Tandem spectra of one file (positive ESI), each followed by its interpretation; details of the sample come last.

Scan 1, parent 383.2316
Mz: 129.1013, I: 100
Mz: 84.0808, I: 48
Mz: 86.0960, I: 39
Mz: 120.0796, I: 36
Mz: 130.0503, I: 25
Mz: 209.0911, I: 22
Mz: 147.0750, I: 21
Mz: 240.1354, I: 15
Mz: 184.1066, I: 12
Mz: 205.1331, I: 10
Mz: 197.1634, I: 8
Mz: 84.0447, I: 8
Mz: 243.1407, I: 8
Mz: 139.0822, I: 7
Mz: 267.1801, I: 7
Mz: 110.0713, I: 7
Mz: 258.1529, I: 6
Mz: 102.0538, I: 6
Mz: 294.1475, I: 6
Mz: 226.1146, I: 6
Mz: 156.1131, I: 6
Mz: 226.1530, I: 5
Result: Ion formula probably C18H31N4O5+. A better scan would help confirm this. Estimated probability 0.73. Elutes at 133 s.
Annotated peaks: 84.0447 C4H6NO+; 84.0808 C5H10N+; 86.0960 C5H12N+; 110.0713 C5H8N3+; 130.0503 C5H8NO3+; 156.1131 C7H14N3O+; 205.1331 C12H17N2O+; 209.0911 C10H13N2O3+; 240.1354 C13H20O4+•; 267.1801 C13H23N4O2+

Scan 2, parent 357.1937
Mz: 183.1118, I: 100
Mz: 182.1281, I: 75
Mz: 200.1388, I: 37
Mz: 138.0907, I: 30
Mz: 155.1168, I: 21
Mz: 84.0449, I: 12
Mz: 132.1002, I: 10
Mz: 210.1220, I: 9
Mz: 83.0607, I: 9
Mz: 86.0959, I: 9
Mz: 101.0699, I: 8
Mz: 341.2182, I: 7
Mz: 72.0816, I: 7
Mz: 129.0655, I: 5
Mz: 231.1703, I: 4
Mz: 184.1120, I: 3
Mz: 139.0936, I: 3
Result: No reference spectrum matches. No confident formula. Fragments with one fitting formula: 101.0699 C4H9N2O+, 86.0959 C5H12N+, 84.0449 C4H6NO+, 83.0607 C4H7N2+. Elutes at 138 s.

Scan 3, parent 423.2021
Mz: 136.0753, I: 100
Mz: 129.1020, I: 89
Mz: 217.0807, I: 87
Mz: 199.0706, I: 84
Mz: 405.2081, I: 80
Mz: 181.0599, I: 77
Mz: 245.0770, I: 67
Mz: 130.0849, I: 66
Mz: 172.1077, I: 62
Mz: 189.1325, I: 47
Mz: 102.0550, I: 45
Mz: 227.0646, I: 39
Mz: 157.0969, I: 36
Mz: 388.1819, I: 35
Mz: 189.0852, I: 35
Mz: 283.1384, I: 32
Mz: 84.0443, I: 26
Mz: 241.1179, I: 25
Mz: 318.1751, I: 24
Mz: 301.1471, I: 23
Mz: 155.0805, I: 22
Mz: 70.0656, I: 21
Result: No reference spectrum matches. No confident formula. Fragments with one fitting formula: 157.0969 C7H13N2O2+, 102.0550 C4H8NO2+, 84.0443 C4H6NO+, 70.0656 C4H8N+. Commonly read as 84.0443 (glutamate or glutamine fragment), 70.0656 (proline immonium), though other structures fit. Elutes at 134 s.

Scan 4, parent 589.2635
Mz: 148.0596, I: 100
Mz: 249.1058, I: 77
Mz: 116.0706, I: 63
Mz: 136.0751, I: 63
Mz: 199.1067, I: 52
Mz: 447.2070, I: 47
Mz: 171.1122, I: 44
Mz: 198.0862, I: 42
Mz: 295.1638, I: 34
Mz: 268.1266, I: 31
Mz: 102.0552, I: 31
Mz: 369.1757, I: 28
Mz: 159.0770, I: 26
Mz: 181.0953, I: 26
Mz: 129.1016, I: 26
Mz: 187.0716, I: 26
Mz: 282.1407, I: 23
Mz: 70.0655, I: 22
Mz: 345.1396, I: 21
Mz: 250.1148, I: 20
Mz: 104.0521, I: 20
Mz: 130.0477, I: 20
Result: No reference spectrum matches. No confident formula. Fragments with one fitting formula: 116.0706 C5H10NO2+, 102.0552 C4H8NO2+, 70.0655 C4H8N+. Commonly read as 70.0655 (proline immonium), though other structures fit. Elutes at 130 s.

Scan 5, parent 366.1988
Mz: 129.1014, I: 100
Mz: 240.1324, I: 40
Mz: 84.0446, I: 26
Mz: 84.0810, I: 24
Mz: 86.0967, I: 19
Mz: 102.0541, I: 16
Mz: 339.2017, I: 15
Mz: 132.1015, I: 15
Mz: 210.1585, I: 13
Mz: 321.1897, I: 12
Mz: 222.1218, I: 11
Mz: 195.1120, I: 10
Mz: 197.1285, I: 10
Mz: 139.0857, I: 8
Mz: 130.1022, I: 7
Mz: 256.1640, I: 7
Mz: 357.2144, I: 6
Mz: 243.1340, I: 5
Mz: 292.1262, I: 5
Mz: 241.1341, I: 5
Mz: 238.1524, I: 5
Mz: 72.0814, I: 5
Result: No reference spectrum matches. No confident formula. Fragments with one fitting formula: 102.0541 C4H8NO2+, 86.0967 C5H12N+, 84.0810 C5H10N+, 84.0446 C4H6NO+. Commonly read as 86.0967 (leucine or isoleucine immonium), 84.0810 (lysine or pipecolate immonium), 84.0446 (glutamate or glutamine fragment), though other structures fit. Elutes at 137 s.

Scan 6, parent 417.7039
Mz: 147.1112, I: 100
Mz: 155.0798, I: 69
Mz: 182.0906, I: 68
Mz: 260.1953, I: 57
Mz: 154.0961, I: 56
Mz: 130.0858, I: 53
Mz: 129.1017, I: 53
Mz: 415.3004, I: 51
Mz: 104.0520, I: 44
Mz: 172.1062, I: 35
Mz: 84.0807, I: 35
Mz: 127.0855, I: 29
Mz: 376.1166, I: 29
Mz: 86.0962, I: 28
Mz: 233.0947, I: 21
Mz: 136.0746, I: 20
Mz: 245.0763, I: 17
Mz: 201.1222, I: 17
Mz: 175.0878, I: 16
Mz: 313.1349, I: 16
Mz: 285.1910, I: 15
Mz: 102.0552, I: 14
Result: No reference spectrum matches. No confident formula. Fragments with one fitting formula: 102.0552 C4H8NO2+, 86.0962 C5H12N+, 84.0807 C5H10N+. Commonly read as 86.0962 (leucine or isoleucine immonium), 84.0807 (lysine or pipecolate immonium), though other structures fit. Elutes at 134 s.

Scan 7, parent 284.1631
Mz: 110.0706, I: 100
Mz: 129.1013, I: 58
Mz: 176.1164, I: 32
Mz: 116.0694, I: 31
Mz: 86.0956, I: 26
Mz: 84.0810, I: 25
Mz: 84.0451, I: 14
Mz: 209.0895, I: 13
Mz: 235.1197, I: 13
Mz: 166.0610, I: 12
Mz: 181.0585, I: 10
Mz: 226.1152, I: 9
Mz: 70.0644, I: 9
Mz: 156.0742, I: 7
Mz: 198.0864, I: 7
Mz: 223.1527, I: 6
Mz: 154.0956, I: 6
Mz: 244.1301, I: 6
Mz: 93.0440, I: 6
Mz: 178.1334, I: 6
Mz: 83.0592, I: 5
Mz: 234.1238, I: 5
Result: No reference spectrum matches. No confident formula. Fragments with one fitting formula: 110.0706 C5H8N3+, 93.0440 C5H5N2+, 86.0956 C5H12N+, 84.0810 C5H10N+, 84.0451 C4H6NO+, 70.0644 C4H8N+. Commonly read as 110.0706 (histidine immonium), 86.0956 (leucine or isoleucine immonium), 84.0810 (lysine or pipecolate immonium), though other structures fit. Elutes at 138 s.

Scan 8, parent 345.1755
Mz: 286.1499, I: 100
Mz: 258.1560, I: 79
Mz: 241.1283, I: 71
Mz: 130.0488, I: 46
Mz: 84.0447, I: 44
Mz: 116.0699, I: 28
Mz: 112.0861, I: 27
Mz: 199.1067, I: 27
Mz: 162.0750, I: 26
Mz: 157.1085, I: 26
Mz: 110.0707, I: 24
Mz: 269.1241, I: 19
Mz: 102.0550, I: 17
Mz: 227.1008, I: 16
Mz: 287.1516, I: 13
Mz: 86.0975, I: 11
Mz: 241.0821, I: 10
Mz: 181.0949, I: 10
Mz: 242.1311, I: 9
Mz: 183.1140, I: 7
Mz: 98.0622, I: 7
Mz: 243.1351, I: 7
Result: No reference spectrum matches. No confident formula. Fragments with one fitting formula: 130.0488 C5H8NO3+, 116.0699 C5H10NO2+, 112.0861 C5H10N3+, 110.0707 C5H8N3+, 102.0550 C4H8NO2+, 84.0447 C4H6NO+. Commonly read as 110.0707 (histidine immonium), 84.0447 (glutamate or glutamine fragment), though other structures fit. Elutes at 131 s.

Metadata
Source: Mus musculus
Mass spectrometer: impact
Study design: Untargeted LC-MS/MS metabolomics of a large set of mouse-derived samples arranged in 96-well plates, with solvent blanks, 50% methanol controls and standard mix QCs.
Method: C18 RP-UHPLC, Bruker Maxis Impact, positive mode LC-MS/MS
